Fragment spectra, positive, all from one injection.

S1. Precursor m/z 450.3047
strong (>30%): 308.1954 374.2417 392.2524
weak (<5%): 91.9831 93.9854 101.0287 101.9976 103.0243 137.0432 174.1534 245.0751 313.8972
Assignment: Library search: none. No confident formula. Observed at 10.3 min.

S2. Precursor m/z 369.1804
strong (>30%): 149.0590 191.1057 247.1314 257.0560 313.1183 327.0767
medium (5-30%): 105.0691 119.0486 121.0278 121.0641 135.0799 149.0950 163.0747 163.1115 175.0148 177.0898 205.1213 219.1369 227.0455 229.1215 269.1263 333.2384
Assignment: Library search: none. Tentative formulas, best first: C19H30O5P+ 0.49. Neutral losses: C4H8 to 313.1183. By mass alone: 163.1115 C11H15O+, 135.0799 C9H11O+, 121.0641 C8H9O+, 105.0691 C8H9+. Observed at 10.8 min.

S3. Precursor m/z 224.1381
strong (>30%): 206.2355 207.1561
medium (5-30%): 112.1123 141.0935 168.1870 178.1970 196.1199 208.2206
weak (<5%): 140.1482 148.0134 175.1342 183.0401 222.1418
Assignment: Ion formula C11H18N3O2+; adduct and structure open. A better scan would help confirm this. Observed at 10.3 min.

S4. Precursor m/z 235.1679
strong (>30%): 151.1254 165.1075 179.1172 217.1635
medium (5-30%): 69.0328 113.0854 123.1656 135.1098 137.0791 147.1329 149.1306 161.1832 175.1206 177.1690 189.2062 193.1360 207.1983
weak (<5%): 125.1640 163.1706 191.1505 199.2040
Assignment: Ion formula C15H23O2+; adduct and structure open. A better scan would help confirm this. Much of the strong signal is not assigned to this ion. Observed at 11.1 min.

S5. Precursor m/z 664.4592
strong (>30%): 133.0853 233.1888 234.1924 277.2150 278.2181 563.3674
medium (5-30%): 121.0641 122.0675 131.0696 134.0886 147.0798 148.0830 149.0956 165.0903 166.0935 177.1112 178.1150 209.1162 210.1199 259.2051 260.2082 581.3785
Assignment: Assigned ions: 277.2150 C18H29O2+, 233.1888 C16H25O+, 177.1112 C8H17O4+, 165.0903 C10H13O2+, 133.0853 C6H13O3+, 121.0641 C8H9O+. Tentatively Oxtoxynol-10, CC(C)(C)CC(C)(C)c1ccc(OCCOCCOCCOCCOCCOCCOCCOCCOCCOCCO)cc1 or a related isomer (C34H62O11, [M+NH4]+). Likely class: Benzene and substituted derivatives. Observed at 10.7 min.
Possible structures for C34H62O11 [M+NH4]+ (probability): Oxtoxynol-10, CC(C)(C)CC(C)(C)c1ccc(OCCOCCOCCOCCOCCOCCOCCOCCOCCOCCO)cc1 (0.36) | CCCCCCCCc1ccc(OCCOCCOCCOCCOCCOCCOCCOCCOCCOCCO)cc1 (0.08) | CCCCCC(C)(C)c1ccc(OCCOCCOCCOCCOCCOCCOCCOCCOCCOCCO)cc1 (0.05) | none of these (0.51)

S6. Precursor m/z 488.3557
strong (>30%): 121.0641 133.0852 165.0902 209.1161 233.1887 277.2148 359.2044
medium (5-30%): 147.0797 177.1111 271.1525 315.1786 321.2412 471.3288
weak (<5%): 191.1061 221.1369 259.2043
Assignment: Peaks explained: 359.2044 C18H31O7+, 165.0902 C10H13O2+, 121.0641 C8H9O+. Likely CC(C)(C)CC(C)(C)c1ccc(OCCOCCOCCOCCOCCOCCO)cc1 (C26H46O7, [M+NH4]+). Likely class: Benzene and substituted derivatives. Observed at 11.1 min.
Possible structures for C26H46O7 [M+NH4]+ (probability): CC(C)(C)CC(C)(C)c1ccc(OCCOCCOCCOCCOCCOCCO)cc1 (0.73) | none of these (0.27)

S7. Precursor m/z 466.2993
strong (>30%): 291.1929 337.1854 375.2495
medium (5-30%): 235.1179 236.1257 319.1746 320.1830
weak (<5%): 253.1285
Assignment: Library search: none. No confident formula. Observed at 10.8 min.

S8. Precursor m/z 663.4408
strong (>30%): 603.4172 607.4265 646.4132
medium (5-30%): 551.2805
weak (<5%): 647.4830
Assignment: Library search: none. No confident formula. Neutral losses: NH3 to 646.4132. Observed at 10.0 min.

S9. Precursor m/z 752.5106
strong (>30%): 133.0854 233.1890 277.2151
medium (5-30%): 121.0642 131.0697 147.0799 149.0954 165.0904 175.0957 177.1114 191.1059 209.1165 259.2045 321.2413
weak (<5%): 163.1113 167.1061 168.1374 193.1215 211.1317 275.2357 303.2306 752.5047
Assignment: Fragments: 277.2151 C18H29O2+, 233.1890 C16H25O+, 177.1114 C8H17O4+, 165.0904 C10H13O2+, 133.0854 C6H13O3+, 121.0642 C8H9O+. Tentatively CC(C)(C)CC(C)(C)c1ccc(OCCOCCOCCOCCOCCOCCOCCOCCOCCOCCOCCOCCO)cc1 or a related isomer (C38H70O13, [M+NH4]+). Observed at 10.1 min.
Possible structures for C38H70O13 [M+NH4]+ (probability): CC(C)(C)CC(C)(C)c1ccc(OCCOCCOCCOCCOCCOCCOCCOCCOCCOCCOCCOCCO)cc1 (0.25) | CCCCCCCCc1ccc(OCCOCCOCCOCCOCCOCCOCCOCCOCCOCCOCCOCCO)cc1 (0.17) | none of these (0.58)

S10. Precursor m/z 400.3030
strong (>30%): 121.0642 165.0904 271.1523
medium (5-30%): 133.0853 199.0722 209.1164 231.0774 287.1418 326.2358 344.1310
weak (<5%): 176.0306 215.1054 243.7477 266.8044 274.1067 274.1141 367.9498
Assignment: Fragment formulas: 271.1523 C14H23O5+, 209.1164 C12H17O3+, 165.0904 C10H13O2+, 121.0642 C8H9O+. Tentatively Triton X-45(n=4), CC(C)(C)CC(C)(C)c1ccc(OCCOCCOCCOCCO)cc1 or a related isomer (C22H38O5, [M+NH4]+). Likely class: Benzene and substituted derivatives. Observed at 10.4 min.
Possible structures for C22H38O5 [M+NH4]+ (probability): Triton X-45(n=4), CC(C)(C)CC(C)(C)c1ccc(OCCOCCOCCOCCO)cc1 (0.36) | CCCCCC(C)(C)c1ccc(OCCOCCOCCOCCO)cc1 (0.04) | none of these (0.60)

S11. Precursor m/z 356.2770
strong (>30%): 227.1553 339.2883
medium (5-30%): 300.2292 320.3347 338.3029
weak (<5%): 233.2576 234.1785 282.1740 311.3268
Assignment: Ion formula probably C20H38NO4+. A better scan would help confirm this. Much of the strong signal is not assigned to this ion. Observed at 10.9 min.

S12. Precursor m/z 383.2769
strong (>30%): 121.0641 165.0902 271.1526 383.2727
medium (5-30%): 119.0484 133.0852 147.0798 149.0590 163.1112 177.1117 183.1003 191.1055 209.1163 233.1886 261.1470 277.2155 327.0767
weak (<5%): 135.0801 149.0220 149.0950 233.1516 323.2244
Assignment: Assigned ions: 271.1526 C14H23O5+, 165.0902 C10H13O2+, 121.0641 C8H9O+. Likely Triton X-45(n=4), CC(C)(C)CC(C)(C)c1ccc(OCCOCCOCCOCCO)cc1 (C22H38O5, [M+H]+). Likely class: Benzene and substituted derivatives. Observed at 10.9 min.
Possible structures for C22H38O5 [M+H]+ (probability): Triton X-45(n=4), CC(C)(C)CC(C)(C)c1ccc(OCCOCCOCCOCCO)cc1 (0.75) | none of these (0.25)

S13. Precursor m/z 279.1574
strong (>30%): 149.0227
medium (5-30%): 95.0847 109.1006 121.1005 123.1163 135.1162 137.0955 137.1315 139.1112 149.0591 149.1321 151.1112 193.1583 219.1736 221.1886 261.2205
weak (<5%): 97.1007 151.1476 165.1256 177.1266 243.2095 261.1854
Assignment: Assigned ions: 149.0227 C8H5O3+, 137.0955 C9H13O+, 109.1006 C8H13+. Ion C16H23O4+, likely [M+H]+ of C16H22O4; structure open. Likely class: Benzene and substituted derivatives. Observed at 10.8 min.
Possible structures for C16H22O4 [M+H]+ (probability): Dibutyl phthalate, CCCCOC(=O)c1ccccc1C(=O)OCCCC (0.20) | Diisobutyl phthalate, CC(C)COC(=O)c1ccccc1C(=O)OCC(C)C (0.11) | MEHP, CCCCC(CC)COC(=O)c1ccccc1C(=O)O (0.06) | Octyl hydrogen phthalate, CCCCCCCCOC(=O)c1ccccc1C(=O)O (0.04) | none of these (0.59)

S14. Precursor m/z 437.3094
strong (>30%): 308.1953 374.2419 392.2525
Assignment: Main product ions: 392.2525 C21H34N3O4+, 374.2419 C21H32N3O3+, 308.1953 C16H26N3O3+. Ion formula probably C23H41N4O4+. Observed at 10.0 min.

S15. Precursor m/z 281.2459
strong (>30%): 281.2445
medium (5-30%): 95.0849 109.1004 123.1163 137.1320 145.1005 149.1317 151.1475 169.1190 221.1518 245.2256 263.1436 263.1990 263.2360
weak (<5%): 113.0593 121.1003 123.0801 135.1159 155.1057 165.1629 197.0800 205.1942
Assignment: Fragment formulas: 263.2360 C18H31O+, 145.1005 C11H13+. Ion formula probably C18H33O2+. Observed at 10.9 min.

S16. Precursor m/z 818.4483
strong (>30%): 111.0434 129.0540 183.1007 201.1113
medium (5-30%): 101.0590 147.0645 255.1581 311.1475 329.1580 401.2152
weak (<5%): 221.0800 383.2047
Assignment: Peaks explained: 401.2152 C20H33O8+, 255.1581 C14H23O4+, 201.1113 C10H17O4+, 183.1007 C10H15O3+, 129.0540 C6H9O3+, 111.0434 C6H7O2+. [M+NH4]+ of C40H64O16; best candidate, uncertain: O=C1CCCCC(=O)OCCCCOC(=O)CCCCC(=O)OCCCCOC(=O)CCCCC(=O)OCCCCOC(=O)CCCCC(=O)OCCCCO1. Observed at 10.7 min.
Possible structures for C40H64O16 [M+NH4]+ (probability): O=C1CCCCC(=O)OCCCCOC(=O)CCCCC(=O)OCCCCOC(=O)CCCCC(=O)OCCCCOC(=O)CCCCC(=O)OCCCCO1 (0.61) | none of these (0.39)

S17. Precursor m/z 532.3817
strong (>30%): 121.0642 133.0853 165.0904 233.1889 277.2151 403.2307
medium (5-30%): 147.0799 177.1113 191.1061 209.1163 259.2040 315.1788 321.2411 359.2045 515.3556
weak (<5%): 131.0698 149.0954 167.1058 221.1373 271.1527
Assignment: Assigned ions: 277.2151 C18H29O2+, 165.0904 C10H13O2+. Likely CC(C)(C)CC(C)(C)c1ccc(OCCOCCOCCOCCOCCOCCOCCO)cc1 (C28H50O8, [M+NH4]+). Likely class: Benzene and substituted derivatives. Observed at 10.3 min.
Possible structures for C28H50O8 [M+NH4]+ (probability): CC(C)(C)CC(C)(C)c1ccc(OCCOCCOCCOCCOCCOCCOCCO)cc1 (0.74) | none of these (0.26)

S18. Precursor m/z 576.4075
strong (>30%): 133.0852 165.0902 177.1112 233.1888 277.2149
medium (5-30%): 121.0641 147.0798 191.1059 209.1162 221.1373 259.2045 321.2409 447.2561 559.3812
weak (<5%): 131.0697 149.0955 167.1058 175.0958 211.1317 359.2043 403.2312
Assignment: Assigned ions: 277.2149 C18H29O2+, 133.0852 C6H13O3+. [M+NH4]+ of C30H54O9; best candidate, uncertain: Anapoe-X-114, CC(C)(C)CC(C)(C)c1ccc(OCCOCCOCCOCCOCCOCCOCCOCCO)cc1. Likely class: Benzene and substituted derivatives. Observed at 10.7 min.
Possible structures for C30H54O9 [M+NH4]+ (probability): Anapoe-X-114, CC(C)(C)CC(C)(C)c1ccc(OCCOCCOCCOCCOCCOCCOCCOCCO)cc1 (0.61) | none of these (0.39)

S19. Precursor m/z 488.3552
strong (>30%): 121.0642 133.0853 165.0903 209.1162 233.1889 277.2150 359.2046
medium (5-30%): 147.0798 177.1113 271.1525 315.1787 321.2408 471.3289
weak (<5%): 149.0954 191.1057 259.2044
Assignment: Fragments: 359.2046 C18H31O7+, 165.0903 C10H13O2+, 121.0642 C8H9O+. Likely CC(C)(C)CC(C)(C)c1ccc(OCCOCCOCCOCCOCCOCCO)cc1 (C26H46O7, [M+NH4]+). Likely class: Benzene and substituted derivatives. Observed at 10.1 min.
Possible structures for C26H46O7 [M+NH4]+ (probability): CC(C)(C)CC(C)(C)c1ccc(OCCOCCOCCOCCOCCOCCO)cc1 (0.73) | none of these (0.27)

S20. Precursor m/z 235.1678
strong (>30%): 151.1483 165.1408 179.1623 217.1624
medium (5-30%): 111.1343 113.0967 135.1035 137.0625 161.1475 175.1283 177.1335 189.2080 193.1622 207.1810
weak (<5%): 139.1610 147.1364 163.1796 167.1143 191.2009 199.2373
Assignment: Main product ions: 151.1483 C11H19+, 147.1364 C8H19O2+. Ion formula probably C15H23O2+. Much of the strong signal is not assigned to this ion. Observed at 10.1 min.

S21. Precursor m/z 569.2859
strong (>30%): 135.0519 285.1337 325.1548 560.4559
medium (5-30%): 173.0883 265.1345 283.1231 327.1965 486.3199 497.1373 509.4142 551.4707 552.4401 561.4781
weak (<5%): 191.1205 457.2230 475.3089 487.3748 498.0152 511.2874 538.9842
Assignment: Ion formula probably C36H41O6+. A better scan would help confirm this. Much of the strong signal is not assigned to this ion. Observed at 10.4 min.

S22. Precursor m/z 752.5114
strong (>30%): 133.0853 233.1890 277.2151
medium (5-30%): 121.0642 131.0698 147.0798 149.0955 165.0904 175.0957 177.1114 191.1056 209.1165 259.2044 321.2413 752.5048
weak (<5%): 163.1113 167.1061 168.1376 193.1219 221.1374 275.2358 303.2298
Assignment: Fragment formulas: 277.2151 C18H29O2+, 233.1890 C16H25O+, 133.0853 C6H13O3+. Tentatively CC(C)(C)CC(C)(C)c1ccc(OCCOCCOCCOCCOCCOCCOCCOCCOCCOCCOCCOCCO)cc1 or a related isomer (C38H70O13, [M+NH4]+). Observed at 11.1 min.
Possible structures for C38H70O13 [M+NH4]+ (probability): CC(C)(C)CC(C)(C)c1ccc(OCCOCCOCCOCCOCCOCCOCCOCCOCCOCCOCCOCCO)cc1 (0.25) | CCCCCCCCc1ccc(OCCOCCOCCOCCOCCOCCOCCOCCOCCOCCOCCOCCO)cc1 (0.17) | none of these (0.58)

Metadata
Source: Homo sapiens
Instrument: LTQ Orbitrap Velos
Study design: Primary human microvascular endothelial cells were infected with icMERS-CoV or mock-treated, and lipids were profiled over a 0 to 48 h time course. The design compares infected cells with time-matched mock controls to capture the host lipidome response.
Time: 48 h
Extract: MPLEx chloroform phase (lipids)
Treatment: icMERS-CoV infection
Material: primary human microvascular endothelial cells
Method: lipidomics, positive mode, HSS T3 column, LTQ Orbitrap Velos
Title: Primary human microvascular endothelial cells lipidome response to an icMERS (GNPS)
Tags: omics, lipidomics, MERS-CoV
